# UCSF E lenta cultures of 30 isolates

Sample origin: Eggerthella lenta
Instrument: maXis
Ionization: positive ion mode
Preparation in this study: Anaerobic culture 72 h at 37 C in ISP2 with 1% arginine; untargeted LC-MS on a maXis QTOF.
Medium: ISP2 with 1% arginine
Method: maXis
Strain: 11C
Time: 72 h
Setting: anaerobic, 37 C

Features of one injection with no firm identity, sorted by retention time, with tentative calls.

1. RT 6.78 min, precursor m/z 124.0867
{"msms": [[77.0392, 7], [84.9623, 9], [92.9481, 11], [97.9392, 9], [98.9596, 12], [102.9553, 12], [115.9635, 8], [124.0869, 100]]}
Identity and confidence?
Best ion formula, uncertain: C6H10N3+. This scan alone may not settle the call.

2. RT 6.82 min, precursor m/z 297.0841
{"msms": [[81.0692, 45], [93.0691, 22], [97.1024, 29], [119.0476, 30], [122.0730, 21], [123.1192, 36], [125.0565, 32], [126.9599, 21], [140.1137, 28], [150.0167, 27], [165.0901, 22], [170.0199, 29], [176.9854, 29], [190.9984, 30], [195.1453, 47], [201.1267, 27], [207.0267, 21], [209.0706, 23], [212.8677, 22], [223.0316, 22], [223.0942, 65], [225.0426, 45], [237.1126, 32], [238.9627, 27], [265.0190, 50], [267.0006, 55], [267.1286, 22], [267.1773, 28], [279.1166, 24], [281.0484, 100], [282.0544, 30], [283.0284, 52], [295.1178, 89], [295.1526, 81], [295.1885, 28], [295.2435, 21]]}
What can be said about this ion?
Best ion formula, uncertain: C12H13F3N2NaO2+. This scan alone may not settle the call. Much of the strong signal is not assigned to this ion.

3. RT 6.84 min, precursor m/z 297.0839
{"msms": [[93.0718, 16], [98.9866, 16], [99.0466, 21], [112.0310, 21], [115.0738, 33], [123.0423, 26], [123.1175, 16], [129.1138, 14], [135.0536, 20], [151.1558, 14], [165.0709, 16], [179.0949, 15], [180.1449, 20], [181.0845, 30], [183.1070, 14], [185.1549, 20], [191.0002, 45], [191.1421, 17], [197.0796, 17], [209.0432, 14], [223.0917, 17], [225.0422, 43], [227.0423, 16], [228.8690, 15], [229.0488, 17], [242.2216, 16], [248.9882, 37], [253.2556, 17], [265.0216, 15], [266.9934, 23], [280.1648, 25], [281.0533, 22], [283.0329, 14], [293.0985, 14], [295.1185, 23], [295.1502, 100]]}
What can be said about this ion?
Best ion formula, uncertain: C12H13F3N2NaO2+. This scan alone may not settle the call. Much of the strong signal is not assigned to this ion.

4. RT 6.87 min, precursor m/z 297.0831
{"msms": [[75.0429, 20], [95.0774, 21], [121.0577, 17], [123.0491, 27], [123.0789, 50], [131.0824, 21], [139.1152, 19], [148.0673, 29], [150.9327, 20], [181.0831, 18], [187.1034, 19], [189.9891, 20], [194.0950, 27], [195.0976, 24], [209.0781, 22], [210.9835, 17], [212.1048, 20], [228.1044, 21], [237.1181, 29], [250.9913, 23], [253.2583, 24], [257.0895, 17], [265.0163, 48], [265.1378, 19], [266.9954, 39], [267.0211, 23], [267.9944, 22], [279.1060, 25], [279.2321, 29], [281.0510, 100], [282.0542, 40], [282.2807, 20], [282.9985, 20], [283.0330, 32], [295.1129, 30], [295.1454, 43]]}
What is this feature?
Tentatively Fluzinamide, CNC(=O)N1CC(Oc2cccc(C(F)(F)F)c2)C1 (C12H13F3N2O2, [M+Na]+). Much of the strong signal is not assigned to this ion.

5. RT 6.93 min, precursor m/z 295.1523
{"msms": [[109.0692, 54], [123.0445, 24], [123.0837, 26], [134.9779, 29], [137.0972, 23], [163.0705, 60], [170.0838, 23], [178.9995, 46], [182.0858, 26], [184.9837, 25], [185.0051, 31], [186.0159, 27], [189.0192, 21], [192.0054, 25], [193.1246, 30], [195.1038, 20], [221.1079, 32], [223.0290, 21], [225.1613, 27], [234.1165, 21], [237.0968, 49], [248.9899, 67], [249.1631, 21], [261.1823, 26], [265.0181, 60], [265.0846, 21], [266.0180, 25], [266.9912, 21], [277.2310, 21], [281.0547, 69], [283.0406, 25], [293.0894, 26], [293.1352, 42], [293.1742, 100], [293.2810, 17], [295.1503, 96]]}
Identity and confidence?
By mass alone: 137.0972 C9H13O+.

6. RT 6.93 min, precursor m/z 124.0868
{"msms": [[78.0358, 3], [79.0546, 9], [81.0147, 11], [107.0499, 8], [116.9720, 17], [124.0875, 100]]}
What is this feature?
Best ion formula, uncertain: C6H10N3+.

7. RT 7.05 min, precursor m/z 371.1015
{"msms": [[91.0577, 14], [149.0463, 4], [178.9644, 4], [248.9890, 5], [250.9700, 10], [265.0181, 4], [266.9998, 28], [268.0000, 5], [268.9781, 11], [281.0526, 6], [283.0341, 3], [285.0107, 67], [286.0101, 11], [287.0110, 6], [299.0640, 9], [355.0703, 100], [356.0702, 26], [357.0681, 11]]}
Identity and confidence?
Likely siloxane background ion. (p = 0.95)

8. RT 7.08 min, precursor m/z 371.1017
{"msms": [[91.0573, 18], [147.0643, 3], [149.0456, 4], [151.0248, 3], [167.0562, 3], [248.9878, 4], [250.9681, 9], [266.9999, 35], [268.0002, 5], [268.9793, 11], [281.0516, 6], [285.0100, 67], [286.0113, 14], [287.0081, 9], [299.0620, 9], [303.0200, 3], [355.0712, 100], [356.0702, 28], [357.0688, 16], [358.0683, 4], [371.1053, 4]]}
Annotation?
Likely siloxane background ion. (p = 0.95)

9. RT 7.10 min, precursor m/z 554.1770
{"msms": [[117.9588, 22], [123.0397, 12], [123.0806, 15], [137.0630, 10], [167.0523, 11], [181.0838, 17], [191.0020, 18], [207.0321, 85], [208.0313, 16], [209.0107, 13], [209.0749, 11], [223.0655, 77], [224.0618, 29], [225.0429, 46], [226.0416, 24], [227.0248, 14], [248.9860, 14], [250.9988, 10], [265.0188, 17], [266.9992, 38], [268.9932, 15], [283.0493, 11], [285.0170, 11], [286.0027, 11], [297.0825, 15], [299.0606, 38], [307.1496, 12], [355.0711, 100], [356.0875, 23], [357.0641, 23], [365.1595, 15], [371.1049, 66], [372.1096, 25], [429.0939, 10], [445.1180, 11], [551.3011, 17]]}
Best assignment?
Likely siloxane background ion. (p = 0.95)

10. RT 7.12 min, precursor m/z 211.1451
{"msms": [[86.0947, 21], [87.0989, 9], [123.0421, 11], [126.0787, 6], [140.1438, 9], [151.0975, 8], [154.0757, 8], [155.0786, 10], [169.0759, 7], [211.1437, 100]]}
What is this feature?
Best ion formula, uncertain: C11H19N2O2+. This scan alone may not settle the call.

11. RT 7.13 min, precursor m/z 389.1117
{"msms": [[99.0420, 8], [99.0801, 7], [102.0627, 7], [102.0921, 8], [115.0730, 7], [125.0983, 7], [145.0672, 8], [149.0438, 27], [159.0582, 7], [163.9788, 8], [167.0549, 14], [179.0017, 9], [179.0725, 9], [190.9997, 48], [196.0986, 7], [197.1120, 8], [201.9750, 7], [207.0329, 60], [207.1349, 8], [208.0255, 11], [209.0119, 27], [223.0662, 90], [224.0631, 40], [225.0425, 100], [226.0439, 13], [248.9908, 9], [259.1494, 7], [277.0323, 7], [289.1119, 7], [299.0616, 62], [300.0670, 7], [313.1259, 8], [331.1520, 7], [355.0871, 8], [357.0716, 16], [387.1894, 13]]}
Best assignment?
Best ion formula, uncertain: C20H16F3N2O3+. (p = 0.87).
Assigned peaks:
  99.0420 C3H6F3+
  99.0801 C6H11O+
  145.0672 C7H10FO2+
  208.0255 C10H3F3N2+•
  223.0662 C14H8FN2+
  225.0425 C13H7NO3+•
  299.0616 C16H9F2N2O2+

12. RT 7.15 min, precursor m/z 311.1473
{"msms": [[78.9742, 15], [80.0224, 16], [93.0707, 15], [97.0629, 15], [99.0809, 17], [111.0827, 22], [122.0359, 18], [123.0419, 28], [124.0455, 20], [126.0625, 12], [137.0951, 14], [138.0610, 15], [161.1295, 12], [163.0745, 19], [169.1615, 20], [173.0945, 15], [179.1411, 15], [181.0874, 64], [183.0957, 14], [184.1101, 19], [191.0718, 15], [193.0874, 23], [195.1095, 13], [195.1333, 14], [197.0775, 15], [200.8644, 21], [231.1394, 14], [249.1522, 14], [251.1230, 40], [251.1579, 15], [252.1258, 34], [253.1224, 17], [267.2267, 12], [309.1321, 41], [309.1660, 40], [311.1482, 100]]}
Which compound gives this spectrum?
By mass alone: 99.0809 C6H11O+, 93.0707 C7H9+.

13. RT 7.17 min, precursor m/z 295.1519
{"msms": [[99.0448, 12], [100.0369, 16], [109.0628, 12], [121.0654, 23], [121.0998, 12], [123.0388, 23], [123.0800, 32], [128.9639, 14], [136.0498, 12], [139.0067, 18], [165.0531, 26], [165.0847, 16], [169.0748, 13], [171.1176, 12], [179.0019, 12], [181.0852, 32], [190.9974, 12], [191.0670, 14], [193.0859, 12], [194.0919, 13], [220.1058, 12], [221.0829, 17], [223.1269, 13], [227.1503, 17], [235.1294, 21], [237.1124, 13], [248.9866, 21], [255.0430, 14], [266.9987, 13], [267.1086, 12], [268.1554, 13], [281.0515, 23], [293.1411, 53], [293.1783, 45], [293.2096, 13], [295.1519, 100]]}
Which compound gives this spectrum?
Neutral losses: C2H4O2 to 235.1294. By mass alone: 171.1176 C13H15+, 99.0448 C5H7O2+.

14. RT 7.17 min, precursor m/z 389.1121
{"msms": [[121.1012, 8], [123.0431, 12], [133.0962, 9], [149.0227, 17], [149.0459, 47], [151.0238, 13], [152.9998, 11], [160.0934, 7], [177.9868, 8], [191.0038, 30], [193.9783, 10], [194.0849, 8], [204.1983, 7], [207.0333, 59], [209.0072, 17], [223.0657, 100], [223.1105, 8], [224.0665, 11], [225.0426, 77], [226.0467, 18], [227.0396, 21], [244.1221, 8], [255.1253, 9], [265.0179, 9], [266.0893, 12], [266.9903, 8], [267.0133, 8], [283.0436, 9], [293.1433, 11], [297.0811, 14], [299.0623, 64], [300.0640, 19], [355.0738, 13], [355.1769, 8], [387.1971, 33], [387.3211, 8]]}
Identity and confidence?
Best ion formula, uncertain: C20H16F3N2O3+. (p = 0.69).
Assigned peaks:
  121.1012 C9H13+
  149.0227 C8H5O3+
  207.0333 C10H6FNO3+•
  223.0657 C14H8FN2+
  225.0426 C13H7NO3+•
  227.0396 C10H7F2NO3+•
  297.0811 C20H10FN2+
  299.0623 C16H9F2N2O2+
Possible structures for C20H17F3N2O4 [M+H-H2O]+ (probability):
  floctafenine, O=C(OCC(O)CO)c1ccccc1Nc1ccnc2c(C(F)(F)F)cccc12 (0.30)
  something else (0.70)

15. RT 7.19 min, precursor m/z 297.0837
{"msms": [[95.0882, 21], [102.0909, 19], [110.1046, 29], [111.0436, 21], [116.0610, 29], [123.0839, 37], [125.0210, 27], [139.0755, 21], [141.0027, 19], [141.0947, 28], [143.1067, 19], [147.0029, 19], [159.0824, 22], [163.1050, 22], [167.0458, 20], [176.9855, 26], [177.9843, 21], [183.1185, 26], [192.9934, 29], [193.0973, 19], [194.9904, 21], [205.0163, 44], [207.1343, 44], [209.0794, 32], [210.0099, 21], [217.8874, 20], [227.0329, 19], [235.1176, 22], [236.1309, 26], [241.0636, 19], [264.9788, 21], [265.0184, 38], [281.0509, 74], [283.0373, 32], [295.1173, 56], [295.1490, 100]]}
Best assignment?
Best ion formula, uncertain: C12H13F3N2NaO2+. This scan alone may not settle the call.

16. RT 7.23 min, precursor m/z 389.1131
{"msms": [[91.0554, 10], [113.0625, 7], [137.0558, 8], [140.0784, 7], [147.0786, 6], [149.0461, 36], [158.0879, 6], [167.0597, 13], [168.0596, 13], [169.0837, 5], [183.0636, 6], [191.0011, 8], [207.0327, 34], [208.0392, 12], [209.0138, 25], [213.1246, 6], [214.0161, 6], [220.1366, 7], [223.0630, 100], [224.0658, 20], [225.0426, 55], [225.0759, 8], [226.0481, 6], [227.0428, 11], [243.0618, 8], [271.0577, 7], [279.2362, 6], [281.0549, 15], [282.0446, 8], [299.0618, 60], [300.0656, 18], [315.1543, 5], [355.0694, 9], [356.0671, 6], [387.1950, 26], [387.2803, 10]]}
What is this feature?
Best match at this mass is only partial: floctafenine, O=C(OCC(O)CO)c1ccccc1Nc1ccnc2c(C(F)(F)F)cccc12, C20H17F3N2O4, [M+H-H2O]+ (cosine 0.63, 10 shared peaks). By mass alone: 91.0554 C7H7+.
